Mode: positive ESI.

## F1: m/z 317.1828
105.035:5 106.033:5 123.017:10[C3H4N2NaO2+] 132.097:6 143.085:6[C11H11+] 148.093:5 149.060:100[C9H9O2+] 150.065:14 151.017:10 161.088:7 162.955:4 173.122:5 186.083:12 193.006:7 203.024:4 219.026:9 219.084:5 230.980:5 233.036:6 237.086:6 237.940:4 239.139:4 242.026:5 261.062:6 269.098:7 286.132:7 287.888:7 288.129:4 290.914:5 295.949:6 315.189:4
ID: Best ion formula, uncertain: C16H26N2NaO3+. This ion alone may not settle the call. Retention 50 s.

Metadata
Source: Homo sapiens
Instrument: impact
Preparation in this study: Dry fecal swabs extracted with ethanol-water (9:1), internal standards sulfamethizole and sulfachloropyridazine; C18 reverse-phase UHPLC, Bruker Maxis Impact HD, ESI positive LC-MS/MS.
Run details: time: day 2; extract: ethanol-water (9:1); method: C18 reverse phase, ESI positive, Maxis Impact HD; clinical group: healthy; material: feces
Dataset: Malawi Legume Study
